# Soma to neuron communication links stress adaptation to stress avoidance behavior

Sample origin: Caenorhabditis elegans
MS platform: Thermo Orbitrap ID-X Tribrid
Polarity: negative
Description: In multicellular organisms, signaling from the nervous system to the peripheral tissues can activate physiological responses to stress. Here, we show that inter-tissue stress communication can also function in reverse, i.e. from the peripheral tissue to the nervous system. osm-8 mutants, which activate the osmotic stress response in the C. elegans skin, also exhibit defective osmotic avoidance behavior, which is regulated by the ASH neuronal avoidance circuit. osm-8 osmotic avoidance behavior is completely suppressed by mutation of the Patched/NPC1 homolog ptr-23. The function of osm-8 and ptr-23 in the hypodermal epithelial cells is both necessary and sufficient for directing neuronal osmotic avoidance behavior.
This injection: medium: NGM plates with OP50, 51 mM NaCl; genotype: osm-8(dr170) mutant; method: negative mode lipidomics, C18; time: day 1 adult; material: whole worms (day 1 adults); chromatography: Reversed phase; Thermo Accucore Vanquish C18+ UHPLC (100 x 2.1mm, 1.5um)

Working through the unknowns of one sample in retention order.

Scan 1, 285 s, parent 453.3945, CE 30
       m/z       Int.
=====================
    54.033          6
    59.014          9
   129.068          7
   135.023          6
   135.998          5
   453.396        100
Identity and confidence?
Ion formula C28H53O4-; adduct and structure open. This scan alone may not settle the call.

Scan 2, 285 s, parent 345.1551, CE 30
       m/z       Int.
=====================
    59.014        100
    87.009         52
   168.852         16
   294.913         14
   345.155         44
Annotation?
Best ion formula, uncertain: C16H25O8-. Estimated probability 0.85.
Peak assignments: 345.155 C16H25O8- precursor; 87.009 C3H3O3-; 59.014 C2H3O2-

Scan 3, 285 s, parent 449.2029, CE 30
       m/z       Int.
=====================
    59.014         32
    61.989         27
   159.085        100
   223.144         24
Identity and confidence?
Best ion formula, uncertain: C20H33O11-. This ion alone may not settle the call. Much of the strong signal is not assigned to this ion.

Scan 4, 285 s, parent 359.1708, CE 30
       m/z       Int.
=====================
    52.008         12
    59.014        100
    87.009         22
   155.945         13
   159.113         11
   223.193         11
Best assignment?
Best ion formula, uncertain: C17H27O8-. Estimated probability 0.54.
Peak assignments: 87.009 C3H3O3-; 59.014 C2H3O2-

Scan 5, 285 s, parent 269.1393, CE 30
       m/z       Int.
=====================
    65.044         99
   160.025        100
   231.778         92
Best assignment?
Best ion formula, uncertain: C14H21O5-. This scan alone may not settle the call. The spectrum may be mixed.

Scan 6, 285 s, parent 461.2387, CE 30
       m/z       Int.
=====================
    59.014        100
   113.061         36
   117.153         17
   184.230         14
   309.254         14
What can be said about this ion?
Best ion formula, uncertain: C22H37O10-. Estimated probability 0.89.
Peak assignments: 113.061 C6H9O2-; 59.014 C2H3O2-

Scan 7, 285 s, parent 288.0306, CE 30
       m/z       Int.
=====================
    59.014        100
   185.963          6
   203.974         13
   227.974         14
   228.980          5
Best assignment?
Formula candidates: C11H12Cl2N3O2- (90% of fragment height). The first would be C11H13Cl2N3O2 as [M-H]-. If C11H12Cl2N3O2-: fragments: 227.974 C8H4Cl2N3O-, 203.974 C6H4Cl2N3O-, 185.963 C6H2Cl2N3-, 59.014 C2H3O2-. The spectrum may be mixed.

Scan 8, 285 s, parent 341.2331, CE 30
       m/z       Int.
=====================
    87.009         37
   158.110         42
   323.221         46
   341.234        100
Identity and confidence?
Ion formula C19H33O5-; adduct and structure open. Estimated probability 0.98. The spectrum may be mixed.
Peak assignments: 341.234 C19H33O5- precursor; 158.110 C12H14-•; 87.009 C3H3O3-
